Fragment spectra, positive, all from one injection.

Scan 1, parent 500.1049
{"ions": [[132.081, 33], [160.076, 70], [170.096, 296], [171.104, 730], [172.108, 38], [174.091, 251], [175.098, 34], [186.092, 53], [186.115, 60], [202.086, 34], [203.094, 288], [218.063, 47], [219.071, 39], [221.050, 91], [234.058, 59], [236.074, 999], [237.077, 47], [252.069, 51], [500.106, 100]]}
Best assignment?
Ion formula probably C22H22N5O5S2+. Estimated probability 0.76. RT 16.8 min.
Peak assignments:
- 500.106 = C22H22N5O5S2+ precursor
- 186.092 = C12H12NO+
- 160.076 = C10H10NO+

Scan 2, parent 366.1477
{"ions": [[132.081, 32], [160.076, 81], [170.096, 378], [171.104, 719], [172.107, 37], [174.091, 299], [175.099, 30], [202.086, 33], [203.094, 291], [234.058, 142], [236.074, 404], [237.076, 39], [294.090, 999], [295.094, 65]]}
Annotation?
Likely formula C17H23N3O4S ([M+H]+, ion C17H24N3O4S+). Likely class: Naphthalenes. Estimated probability 0.87. RT 16.8 min.
Peak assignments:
- 294.090 = C13H16N3O3S+ (C4H8O lost)
- 234.058 = C12H12NO2S+ (C5H12N2O2 lost)
- 160.076 = C10H10NO+

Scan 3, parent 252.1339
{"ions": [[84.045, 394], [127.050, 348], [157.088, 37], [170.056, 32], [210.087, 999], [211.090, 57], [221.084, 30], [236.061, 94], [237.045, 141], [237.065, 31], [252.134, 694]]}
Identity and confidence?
Ion formula probably C12H18N3O3+. Estimated probability 0.70. RT 16.9 min.
Peak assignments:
- 252.134 = C12H18N3O3+ precursor
- 210.087 = C9H12N3O3+ (C3H6 lost)
- 127.050 = C5H7N2O2+ (C7H11NO lost)
- 84.045 = C4H6NO+ (C8H12N2O2 lost)
Structure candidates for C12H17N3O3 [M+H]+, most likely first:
- 1,3-bis(prop-2-enyl)-5-propyl-1,3,5-triazinane-2,4,6-trione, C=CCn1c(=O)n(CC=C)c(=O)n(CCC)c1=O 15%
- 2,4-bis(prop-2-enoxy)-6-propoxy-1,3,5-triazine, C=CCOc1nc(OCC=C)nc(OCCC)n1 13%
- C=CCn1c(=O)n(CC=C)c(=O)n(C(C)C)c1=O 7%
- not listed 65%

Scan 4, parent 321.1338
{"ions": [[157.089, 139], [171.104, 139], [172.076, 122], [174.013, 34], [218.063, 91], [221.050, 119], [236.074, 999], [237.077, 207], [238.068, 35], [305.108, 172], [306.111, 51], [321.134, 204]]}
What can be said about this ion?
Likely formula C17H21NO3S ([M+H]+, ion C17H22NO3S+). Likely class: Naphthalenes. What was isolated is the M+1 isotope of that ion. Estimated probability 0.90. RT 17.1 min.

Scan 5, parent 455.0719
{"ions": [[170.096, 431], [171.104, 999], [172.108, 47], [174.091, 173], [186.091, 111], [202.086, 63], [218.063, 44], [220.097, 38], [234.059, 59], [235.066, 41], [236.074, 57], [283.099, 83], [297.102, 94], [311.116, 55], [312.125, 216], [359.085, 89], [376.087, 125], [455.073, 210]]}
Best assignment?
Ion formula probably C22H19N2O5S2+. Estimated probability 0.50. RT 17.5 min.
Peak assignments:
- 455.073 = C22H19N2O5S2+ precursor
- 359.085 = C21H15N2O2S+ (CH4O3S lost)
- 297.102 = C20H13N2O+ (C2H6O4S2 lost)
- 283.099 = C17H15O4+ (C5H4N2OS2 lost)
- 234.059 = C12H12NO2S+
- 218.063 = C12H12NOS+
- 202.086 = C12H12NO2+
- 186.091 = C12H12NO+

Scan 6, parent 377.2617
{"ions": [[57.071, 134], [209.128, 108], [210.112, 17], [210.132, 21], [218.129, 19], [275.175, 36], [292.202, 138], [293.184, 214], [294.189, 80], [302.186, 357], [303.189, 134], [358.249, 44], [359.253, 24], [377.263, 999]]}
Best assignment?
Likely CC(C)(C)C(=O)Nc1cc(NC(=O)C(C)(C)C)cc(NC(=O)C(C)(C)C)c1 (C21H33N3O3, [M+H]+). What was isolated is the M+1 isotope of that ion. Estimated probability 0.71. RT 17.6 min.

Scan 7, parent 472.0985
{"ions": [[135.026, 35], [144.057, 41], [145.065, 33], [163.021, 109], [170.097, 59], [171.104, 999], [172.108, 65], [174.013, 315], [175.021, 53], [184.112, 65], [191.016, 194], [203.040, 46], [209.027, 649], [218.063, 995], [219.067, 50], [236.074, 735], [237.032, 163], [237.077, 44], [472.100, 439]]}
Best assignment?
Ion formula probably C22H22N3O5S2+. Estimated probability 0.69. RT 17.8 min.
Peak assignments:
- 472.100 = C22H22N3O5S2+ precursor
- 218.063 = C12H12NOS+
- 209.027 = C10H9O3S+
- 191.016 = C10H7O2S+
- 184.112 = C13H14N+
- 175.021 = C10H7OS+
- 163.021 = C9H7OS+
- 144.057 = C8H6N3+

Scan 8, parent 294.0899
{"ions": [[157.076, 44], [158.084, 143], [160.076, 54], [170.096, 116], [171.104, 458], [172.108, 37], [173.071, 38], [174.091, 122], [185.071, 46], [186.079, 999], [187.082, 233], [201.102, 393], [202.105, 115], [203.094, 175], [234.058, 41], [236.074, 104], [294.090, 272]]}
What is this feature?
Likely formula C13H15N3O3S ([M+H]+, ion C13H16N3O3S+). Likely class: Naphthalenes. Estimated probability 0.90. RT 18.1 min.
Peak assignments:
- 294.090 = C13H16N3O3S+ precursor
- 234.058 = C12H12NO2S+ (CH4N2O lost)
- 201.102 = C12H13N2O+ (CH3NO2S lost)
- 185.071 = C11H9N2O+ (C2H7NO2S lost)
- 160.076 = C10H10NO+ (C3H6N2O2S lost)
- 157.076 = C10H9N2+ (C3H7NO3S lost)

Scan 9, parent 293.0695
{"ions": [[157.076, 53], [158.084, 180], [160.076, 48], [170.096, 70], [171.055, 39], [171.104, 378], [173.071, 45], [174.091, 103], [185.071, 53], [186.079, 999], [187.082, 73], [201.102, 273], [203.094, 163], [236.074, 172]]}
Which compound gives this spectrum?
Ion formula probably C12H13N4O3S+. Estimated probability 0.61. RT 18.3 min.
Peak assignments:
- 203.094 = C10H11N4O+ (C2H2O2S lost)
- 201.102 = C12H13N2O+ (N2O2S lost)
- 185.071 = C11H9N2O+ (CH4N2O2S lost)
- 173.071 = C10H9N2O+ (C2H4N2O2S lost)
- 160.076 = C10H10NO+ (C2H3N3O2S lost)
- 157.076 = C10H9N2+ (C2H4N2O3S lost)

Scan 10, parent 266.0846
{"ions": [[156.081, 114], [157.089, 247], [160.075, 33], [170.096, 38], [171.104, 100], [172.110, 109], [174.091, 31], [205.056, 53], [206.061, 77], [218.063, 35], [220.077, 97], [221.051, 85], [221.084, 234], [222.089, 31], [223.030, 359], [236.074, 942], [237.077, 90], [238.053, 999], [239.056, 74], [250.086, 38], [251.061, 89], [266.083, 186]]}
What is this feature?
Ion formula probably C13H16NO3S+. Estimated probability 0.79. RT 18.5 min.
Peak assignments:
- 266.083 = C13H16NO3S+ precursor
- 238.053 = C11H12NO3S+ (C2H4 lost)
- 156.081 = C11H10N+ (C2H6O3S lost)

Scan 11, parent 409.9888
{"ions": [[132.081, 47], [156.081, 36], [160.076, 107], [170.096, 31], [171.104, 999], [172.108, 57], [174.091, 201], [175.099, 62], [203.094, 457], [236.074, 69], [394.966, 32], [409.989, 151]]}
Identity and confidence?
Likely formula C14H14Cl3N3O3S ([M+H]+, ion C14H15Cl3N3O3S+). Estimated probability 0.74. RT 18.6 min.
Peak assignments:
- 409.989 = C14H15Cl3N3O3S+ precursor
- 160.076 = C10H10NO+
- 132.081 = C9H10N+
Structure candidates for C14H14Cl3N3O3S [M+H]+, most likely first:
- CN(C)c1cccc2c(S(=O)(=O)NNC(=O)C(Cl)(Cl)Cl)cccc12 (in silico) 20%
- not listed 80%

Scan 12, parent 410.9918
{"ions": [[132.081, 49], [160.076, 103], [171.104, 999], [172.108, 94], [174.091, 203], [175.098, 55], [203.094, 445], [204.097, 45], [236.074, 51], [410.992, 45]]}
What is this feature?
Ion formula probably C14H15Cl3N3O3S+. What was isolated is the M+1 isotope of that ion. Estimated probability 0.71. RT 18.7 min.

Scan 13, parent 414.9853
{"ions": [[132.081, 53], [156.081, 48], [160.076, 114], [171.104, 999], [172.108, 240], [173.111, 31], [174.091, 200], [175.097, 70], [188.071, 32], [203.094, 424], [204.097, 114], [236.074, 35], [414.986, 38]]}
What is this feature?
Ranked ion formulas (unconfirmed): C12H17BrKN4O3S+, score 0.36. RT 18.7 min.

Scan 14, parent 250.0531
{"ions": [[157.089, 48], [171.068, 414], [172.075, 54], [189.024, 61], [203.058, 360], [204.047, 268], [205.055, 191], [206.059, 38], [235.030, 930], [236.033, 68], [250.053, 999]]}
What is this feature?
Likely formula C12H11NO3S ([M+H]+, ion C12H12NO3S+). Estimated probability 0.89. RT 18.9 min.
Peak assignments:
- 250.053 = C12H12NO3S+ precursor
- 204.047 = C11H10NOS+ (CH2O2 lost)
- 172.075 = C11H10NO+ (CH2O2S lost)

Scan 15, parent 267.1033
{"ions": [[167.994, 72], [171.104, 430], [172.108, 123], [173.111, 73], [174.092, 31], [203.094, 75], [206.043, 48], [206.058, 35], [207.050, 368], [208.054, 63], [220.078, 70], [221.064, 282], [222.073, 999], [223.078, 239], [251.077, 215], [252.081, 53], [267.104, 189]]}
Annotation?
Ion formula probably C15H12FN4+. RT 19.2 min.

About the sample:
Source given for the study: environmental samples
Method: carbonyl derivatization
Title: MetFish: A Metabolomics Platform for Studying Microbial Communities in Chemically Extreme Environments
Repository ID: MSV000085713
